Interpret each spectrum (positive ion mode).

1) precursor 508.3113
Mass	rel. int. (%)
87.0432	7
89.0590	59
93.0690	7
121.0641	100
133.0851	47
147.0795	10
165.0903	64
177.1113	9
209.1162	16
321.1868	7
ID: [M+NH4]+ of C24H42O10, probably OCCOCCOCCOCCOCCOCCOCCOCCOCCOc1ccccc1. Eluted at 6.2 min.
Peak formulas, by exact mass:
209.1162 C12H17O3+ (piece *CCOCCOCCOc1ccccc1)
177.1113 C8H17O4+ (piece *CCOCCOCCOCCO)
165.0903 C10H13O2+ (piece *CCOCCOc1ccccc1)
147.0795 C10H11O+
133.0851 C6H13O3+ (piece *CCOCCOCCO)
121.0641 C8H9O+ (piece *CCOc1ccccc1)
93.0690 C7H9+
89.0590 C4H9O2+ (piece *CCOCCO)
87.0432 C4H7O2+
Candidates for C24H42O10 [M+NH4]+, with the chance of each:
0.76 OCCOCCOCCOCCOCCOCCOCCOCCOCCOc1ccccc1
0.24 other

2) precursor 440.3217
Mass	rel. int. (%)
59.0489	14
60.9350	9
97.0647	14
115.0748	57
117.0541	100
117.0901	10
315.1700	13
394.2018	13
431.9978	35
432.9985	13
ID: Likely formula C21H42O8 ([M+NH4]+, ion C21H46NO8+). A better scan would help confirm this. Eluted at 6.7 min.
Peak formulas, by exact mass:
117.0901 C6H13O2+
117.0541 C5H9O3+
115.0748 C6H11O2+
97.0647 C6H9O+
59.0489 C3H7O+
Candidates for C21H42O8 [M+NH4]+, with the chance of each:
0.11 CC(O)COC(C)COC(C)COC(C)COC(C)COC(C)COCC1CO1 (in silico)
0.89 other

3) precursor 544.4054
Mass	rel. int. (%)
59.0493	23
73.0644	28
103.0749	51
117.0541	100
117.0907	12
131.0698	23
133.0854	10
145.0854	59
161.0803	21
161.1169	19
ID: Likely formula C26H54O10 ([M+NH4]+, ion C26H58NO10+). Eluted at 7.2 min.
Peak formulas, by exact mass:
161.1169 C8H17O3+
161.0803 C7H13O4+
145.0854 C7H13O3+
133.0854 C6H13O3+
131.0698 C6H11O3+
117.0907 C6H13O2+
117.0541 C5H9O3+
103.0749 C5H11O2+
73.0644 C4H9O+
59.0493 C3H7O+

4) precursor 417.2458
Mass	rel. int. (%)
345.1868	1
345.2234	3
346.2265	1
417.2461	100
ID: Ion formula probably C19H38NaO8+. Eluted at 6.9 min.
Peak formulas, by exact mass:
417.2461 precursor
345.2234 C16H34NaO6+ (loss of C3H4O2)
345.1868 C15H30NaO7+ (loss of C4H8O)

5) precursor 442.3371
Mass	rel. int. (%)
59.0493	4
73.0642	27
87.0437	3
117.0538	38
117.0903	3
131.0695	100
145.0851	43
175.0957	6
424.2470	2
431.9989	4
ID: Tentatively PPG (7), CC(O)COC(C)COC(C)COC(C)COC(C)COC(C)COC(C)CO (C21H44O8, [M+NH4]+). A better scan would help confirm this. Eluted at 6.3 min.
Peak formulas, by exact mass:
175.0957 C8H15O4+
145.0851 C7H13O3+
131.0695 C6H11O3+
117.0538 C5H9O3+
73.0642 C4H9O+
Candidates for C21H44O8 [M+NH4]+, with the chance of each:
0.60 PPG (7), CC(O)COC(C)COC(C)COC(C)COC(C)COC(C)COC(C)CO
0.40 other

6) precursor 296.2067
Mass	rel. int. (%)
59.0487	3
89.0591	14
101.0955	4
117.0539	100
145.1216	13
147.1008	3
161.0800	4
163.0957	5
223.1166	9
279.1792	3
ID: Tentatively methyl 2-[2-[2-(2-butoxyethoxy)ethoxy]ethoxy]acetate, CCCCOCCOCCOCCOCC(=O)OC (C13H26O6, [M+NH4]+). Eluted at 6.4 min.
Peak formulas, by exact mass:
223.1166 C9H19O6+ (loss of C4H11N)
163.0957 C7H15O4+
145.1216 C8H17O2+
117.0539 C5H9O3+
101.0955 C6H13O+
89.0591 C4H9O2+
Candidates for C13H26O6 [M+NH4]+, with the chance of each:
0.66 methyl 2-[2-[2-(2-butoxyethoxy)ethoxy]ethoxy]acetate, CCCCOCCOCCOCCOCC(=O)OC
0.34 other

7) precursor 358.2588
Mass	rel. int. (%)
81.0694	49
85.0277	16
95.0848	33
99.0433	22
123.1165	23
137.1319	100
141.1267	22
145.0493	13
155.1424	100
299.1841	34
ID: Tentative formulas, best first: C19H36NO5+, score 0.84. If right, neutral C19H35NO5, [M+H]+. Under C19H36NO5+: assigned ions: 299.1841 C16H27O5+, 155.1424 C10H19O+, 145.0493 C6H9O4+, 141.1267 C9H17O+, 137.1319 C10H17+, 123.1165 C9H15+, 99.0433 C5H7O2+, 95.0848 C7H11+, 85.0277 C4H5O2+, 81.0694 C6H9+. Neutral losses: C3H9N to 299.1841. Eluted at 6.8 min.

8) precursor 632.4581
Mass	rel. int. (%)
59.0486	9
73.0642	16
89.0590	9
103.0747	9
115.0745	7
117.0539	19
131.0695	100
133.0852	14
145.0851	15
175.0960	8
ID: Ion formula probably C30H66NO12+. Eluted at 7.1 min.
Peak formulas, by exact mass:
175.0960 C8H15O4+
145.0851 C7H13O3+
133.0852 C6H13O3+
131.0695 C6H11O3+
117.0539 C5H9O3+
115.0745 C6H11O2+
103.0747 C5H11O2+
89.0590 C4H9O2+
73.0642 C4H9O+
59.0486 C3H7O+

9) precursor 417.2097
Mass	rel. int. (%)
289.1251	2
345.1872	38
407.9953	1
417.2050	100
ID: Likely formula C18H34O9 ([M+Na]+, ion C18H34NaO9+). Another ion of the same compound would help confirm this. Eluted at 6.4 min.
Peak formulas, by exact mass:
417.2050 precursor
345.1872 C15H30NaO7+ (loss of C3H4O2)
289.1251 C11H22NaO7+

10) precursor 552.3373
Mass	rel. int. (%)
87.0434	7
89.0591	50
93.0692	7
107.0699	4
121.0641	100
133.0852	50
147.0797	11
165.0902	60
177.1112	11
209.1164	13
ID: [M+NH4]+ of C26H46O11, probably OCCOCCOCCOCCOCCOCCOCCOCCOCCOCCOc1ccccc1. Eluted at 6.3 min.
Peak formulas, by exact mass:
209.1164 C12H17O3+ (piece *CCOCCOCCOc1ccccc1)
177.1112 C8H17O4+ (piece *CCOCCOCCOCCO)
165.0902 C10H13O2+ (piece *CCOCCOc1ccccc1)
147.0797 C10H11O+
133.0852 C6H13O3+ (piece *CCOCCOCCO)
121.0641 C8H9O+ (piece *CCOc1ccccc1)
107.0699 C4H11O3+ (piece *OCCOCCO)
93.0692 C7H9+
89.0591 C4H9O2+ (piece *CCOCCO)
87.0434 C4H7O2+
Candidates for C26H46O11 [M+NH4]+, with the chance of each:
0.74 OCCOCCOCCOCCOCCOCCOCCOCCOCCOCCOc1ccccc1
0.26 other

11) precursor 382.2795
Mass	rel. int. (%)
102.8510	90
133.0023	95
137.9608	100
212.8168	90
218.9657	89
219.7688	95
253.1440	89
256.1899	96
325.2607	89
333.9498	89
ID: The ion is C18H40NO7+. A better scan would help confirm this. Eluted at 6.2 min.

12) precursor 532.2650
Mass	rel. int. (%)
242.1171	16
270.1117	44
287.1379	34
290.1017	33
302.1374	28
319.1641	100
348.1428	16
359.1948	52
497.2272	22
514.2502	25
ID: Likely formula C27H37N3O8 ([M+H]+, ion C27H38N3O8+). Eluted at 6.5 min.
Peak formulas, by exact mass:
359.1948 C20H27N2O4+
348.1428 C18H22NO6+
319.1641 C17H23N2O4+
302.1374 C17H20NO4+
290.1017 C15H16NO5+
287.1379 C16H19N2O3+
270.1117 C16H16NO3+
242.1171 C15H16NO2+

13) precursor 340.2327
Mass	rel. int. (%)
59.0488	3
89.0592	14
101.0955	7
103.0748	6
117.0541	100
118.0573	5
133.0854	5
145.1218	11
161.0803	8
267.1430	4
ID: [M+NH4]+ of C15H30O7, probably CCCCOCCOCCOCCOCCOCC(=O)OC. Eluted at 6.5 min.
Peak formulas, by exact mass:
161.0803 C7H13O4+ (piece *CCOCCOCC(=O)OC)
145.1218 C8H17O2+ (piece *CCOCCOCCCC)
133.0854 C6H13O3+
117.0541 C5H9O3+ (piece *CCOCC(=O)OC)
103.0748 C5H11O2+
101.0955 C6H13O+ (piece *CCOCCCC)
89.0592 C4H9O2+
Candidates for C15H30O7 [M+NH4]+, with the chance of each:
0.73 CCCCOCCOCCOCCOCCOCC(=O)OC
0.27 other

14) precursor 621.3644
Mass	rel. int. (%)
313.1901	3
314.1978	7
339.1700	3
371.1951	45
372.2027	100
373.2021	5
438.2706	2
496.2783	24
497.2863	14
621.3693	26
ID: Likely formula C35H48N4O6 ([M+H]+, ion C35H49N4O6+). Class: Tetrapyrroles and derivatives. Eluted at 7.0 min.
Peak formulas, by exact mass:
497.2863 C30H41O6+
496.2783 C28H38N3O5+
372.2027 C21H28N2O4+•
371.1951 C21H27N2O4+
Candidates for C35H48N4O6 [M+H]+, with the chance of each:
0.18 CCC1=C(C)C(Cc2[nH]c(C=C3N=C(CC4NC(=O)C(C)C4CC)C(C)=C3CCC(=O)OC)c(CCC(=O)OC)c2C)NC1=O (in silico)
0.82 other

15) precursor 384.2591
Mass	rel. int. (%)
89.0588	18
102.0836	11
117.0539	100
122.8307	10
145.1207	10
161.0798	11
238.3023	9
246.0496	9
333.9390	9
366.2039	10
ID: Tentative formulas, best first: C17H38NO8+, score 0.26. Low-mass fragments fit 161.0798 C7H13O4+, 117.0539 C5H9O3+, 89.0588 C4H9O2+. Possible markers: 89.0588 (polyethylene glycol unit). Eluted at 6.6 min.

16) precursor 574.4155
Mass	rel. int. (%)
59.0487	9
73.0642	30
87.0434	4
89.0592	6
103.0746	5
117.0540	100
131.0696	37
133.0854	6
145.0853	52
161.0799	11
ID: Likely formula C27H56O11 ([M+NH4]+, ion C27H60NO11+). Eluted at 6.6 min.
Peak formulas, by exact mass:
161.0799 C7H13O4+
145.0853 C7H13O3+
133.0854 C6H13O3+
131.0696 C6H11O3+
117.0540 C5H9O3+
103.0746 C5H11O2+
89.0592 C4H9O2+
73.0642 C4H9O+
59.0487 C3H7O+

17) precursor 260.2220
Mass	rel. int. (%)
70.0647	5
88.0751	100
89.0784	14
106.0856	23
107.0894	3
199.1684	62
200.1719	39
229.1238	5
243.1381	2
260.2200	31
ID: Ion formula probably C14H30NO3+. The call may need more than this one scan. Eluted at 7.0 min.
Peak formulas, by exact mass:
260.2200 precursor
199.1684 C12H23O2+ (loss of C2H7NO)
106.0856 C4H12NO2+
88.0751 C4H10NO+
70.0647 C4H8N+
Candidates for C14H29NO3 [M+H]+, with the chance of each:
0.22 N,N-bis(2-hydroxyethyl)decanamide, CCCCCCCCCC(=O)N(CCO)CCO
0.78 other

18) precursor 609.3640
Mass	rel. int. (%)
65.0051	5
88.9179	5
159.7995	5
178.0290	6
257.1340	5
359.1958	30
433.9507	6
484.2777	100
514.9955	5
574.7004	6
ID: Ion formula probably C34H49N4O6+. A better scan would help confirm this. Eluted at 6.3 min.
Peak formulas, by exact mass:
484.2777 C27H38N3O5+
Candidates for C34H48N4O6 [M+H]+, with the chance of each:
0.10 CCC1C(=O)NC(C(C)C2=NC(=Cc3[nH]c(CC4NC(=O)C(C)C4CC)c(C)c3CCC(=O)O)C(CCC(=O)O)=C2C)C1C
0.90 other

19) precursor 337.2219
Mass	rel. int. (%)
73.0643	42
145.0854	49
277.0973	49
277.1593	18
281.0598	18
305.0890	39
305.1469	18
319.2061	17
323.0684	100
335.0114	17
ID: Low-mass fragments fit 145.0854 C7H13O3+, 73.0643 C4H9O+. Eluted at 6.2 min.

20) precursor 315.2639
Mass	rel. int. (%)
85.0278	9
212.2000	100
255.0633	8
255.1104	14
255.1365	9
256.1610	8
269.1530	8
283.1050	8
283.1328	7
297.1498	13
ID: Ion formula probably C17H35N2O3+. Eluted at 6.3 min.
Peak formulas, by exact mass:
212.2000 C13H26NO+
85.0278 C4H5O2+

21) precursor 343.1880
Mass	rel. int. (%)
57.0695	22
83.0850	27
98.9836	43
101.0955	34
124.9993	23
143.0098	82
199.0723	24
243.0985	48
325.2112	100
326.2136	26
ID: The ion is C14H32O7P+. Eluted at 7.3 min.
Peak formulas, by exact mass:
243.0985 C8H20O6P+
199.0723 C6H16O5P+
143.0098 C2H8O5P+
124.9993 C2H6O4P+
101.0955 C6H13O+
98.9836 H4O4P+
83.0850 C6H11+
57.0695 C4H9+

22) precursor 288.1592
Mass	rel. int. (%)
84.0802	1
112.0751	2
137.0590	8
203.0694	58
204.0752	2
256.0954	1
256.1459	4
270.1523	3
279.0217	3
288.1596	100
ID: Tentative formulas, best first: C17H22NO3+, score 0.93. If right, neutral C17H21NO3, [M+H]+. Under C17H22NO3+: assigned ions: 203.0694 C12H11O3+, 137.0590 C8H9O2+. Eluted at 7.0 min.

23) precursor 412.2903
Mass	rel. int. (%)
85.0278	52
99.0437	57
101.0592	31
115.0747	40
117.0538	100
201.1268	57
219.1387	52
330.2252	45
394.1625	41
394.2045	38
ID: The ion is C19H42NO8+. A better scan would help confirm this. Eluted at 6.6 min.
Peak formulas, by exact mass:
330.2252 C17H32NO5+ (loss of C2H10O3)
201.1268 C14H17O+
117.0538 C5H9O3+
115.0747 C6H11O2+
101.0592 C5H9O2+
99.0437 C5H7O2+
85.0278 C4H5O2+

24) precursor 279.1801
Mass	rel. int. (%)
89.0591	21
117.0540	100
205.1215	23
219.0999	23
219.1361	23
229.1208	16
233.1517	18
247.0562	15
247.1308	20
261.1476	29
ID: The ion is C13H27O6+. A better scan would help confirm this. Eluted at 6.4 min.

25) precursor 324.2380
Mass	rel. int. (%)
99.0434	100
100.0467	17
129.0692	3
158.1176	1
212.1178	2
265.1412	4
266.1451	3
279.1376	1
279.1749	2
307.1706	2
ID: Ion formula probably C15H34NO6+. Eluted at 6.4 min.
Peak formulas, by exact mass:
99.0434 C5H7O2+

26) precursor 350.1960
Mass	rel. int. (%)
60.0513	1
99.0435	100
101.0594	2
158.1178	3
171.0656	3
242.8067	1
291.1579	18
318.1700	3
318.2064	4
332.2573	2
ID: Ion formula probably C19H28NO5+. Eluted at 6.8 min.
Peak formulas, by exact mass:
291.1579 C17H23O4+ (loss of C2H5NO)
99.0435 C5H7O2+

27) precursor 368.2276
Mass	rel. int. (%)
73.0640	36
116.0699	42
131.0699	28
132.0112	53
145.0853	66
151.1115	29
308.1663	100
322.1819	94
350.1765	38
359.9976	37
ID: Low-mass fragments fit 145.0853 C7H13O3+, 131.0699 C6H11O3+, 116.0699 C5H10NO2+, 73.0640 C4H9O+. Eluted at 6.9 min.

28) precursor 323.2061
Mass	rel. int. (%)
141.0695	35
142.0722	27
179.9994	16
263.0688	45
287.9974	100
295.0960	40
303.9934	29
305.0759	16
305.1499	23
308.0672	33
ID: Ion formula probably C15H31O7+. Another ion of the same compound would help confirm this. Eluted at 6.5 min.

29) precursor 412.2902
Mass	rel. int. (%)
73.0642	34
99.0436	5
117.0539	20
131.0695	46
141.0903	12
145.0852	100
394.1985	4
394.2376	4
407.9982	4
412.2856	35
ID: Likely formula C19H38O8 ([M+NH4]+, ion C19H42NO8+). A better scan would help confirm this. Eluted at 7.0 min.
Peak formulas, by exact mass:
412.2856 precursor
145.0852 C7H13O3+
141.0903 C8H13O2+
131.0695 C6H11O3+
117.0539 C5H9O3+
99.0436 C5H7O2+
73.0642 C4H9O+

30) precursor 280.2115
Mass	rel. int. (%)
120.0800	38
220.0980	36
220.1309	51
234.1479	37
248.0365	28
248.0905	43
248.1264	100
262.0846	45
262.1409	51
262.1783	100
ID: Not annotated. Eluted at 6.3 min.

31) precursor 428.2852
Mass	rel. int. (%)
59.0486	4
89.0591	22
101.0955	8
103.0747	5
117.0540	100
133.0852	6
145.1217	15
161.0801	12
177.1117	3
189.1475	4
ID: Tentatively CCCCOCCOCCOCCOCCOCCOCCOCC(=O)OC (C19H38O9, [M+NH4]+). Eluted at 6.7 min.
Peak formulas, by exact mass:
189.1475 C10H21O3+
161.0801 C7H13O4+
145.1217 C8H17O2+
133.0852 C6H13O3+
117.0540 C5H9O3+
103.0747 C5H11O2+
101.0955 C6H13O+
89.0591 C4H9O2+
Candidates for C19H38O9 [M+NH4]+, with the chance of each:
0.52 CCCCOCCOCCOCCOCCOCCOCCOCC(=O)OC
0.10 CCCCOCCOCCOCCOCCOCCOCCOCCC(=O)O
0.38 other

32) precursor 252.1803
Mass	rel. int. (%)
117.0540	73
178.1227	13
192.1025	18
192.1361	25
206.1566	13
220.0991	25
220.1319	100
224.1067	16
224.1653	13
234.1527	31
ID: The ion is C11H26NO5+. Another ion of the same compound would help confirm this. Eluted at 6.3 min.

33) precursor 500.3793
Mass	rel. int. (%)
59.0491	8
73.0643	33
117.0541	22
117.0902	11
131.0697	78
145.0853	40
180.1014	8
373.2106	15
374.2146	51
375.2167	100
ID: The ion is C24H54NO9+. A better scan would help confirm this. Eluted at 7.1 min.
Peak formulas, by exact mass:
180.1014 C10H14NO2+
145.0853 C7H13O3+
131.0697 C6H11O3+
117.0902 C6H13O2+
117.0541 C5H9O3+
73.0643 C4H9O+
59.0491 C3H7O+

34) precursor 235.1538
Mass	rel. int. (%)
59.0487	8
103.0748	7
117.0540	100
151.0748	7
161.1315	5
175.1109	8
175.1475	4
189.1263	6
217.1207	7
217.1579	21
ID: [M+H]+ of C11H22O5; a weak lead is methyl 2-[2-(2-butoxyethoxy)ethoxy]acetate, CCCCOCCOCCOCC(=O)OC or something close to it. Eluted at 6.3 min.
Peak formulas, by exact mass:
151.0748 C9H11O2+ (loss of C2H12O3)
117.0540 C5H9O3+
103.0748 C5H11O2+
59.0487 C3H7O+
Candidates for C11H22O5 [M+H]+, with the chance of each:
0.38 methyl 2-[2-(2-butoxyethoxy)ethoxy]acetate, CCCCOCCOCCOCC(=O)OC
0.62 other

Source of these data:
Source given for the study: environmental samples
Instrument: LTQ Orbitrap Elite
Material: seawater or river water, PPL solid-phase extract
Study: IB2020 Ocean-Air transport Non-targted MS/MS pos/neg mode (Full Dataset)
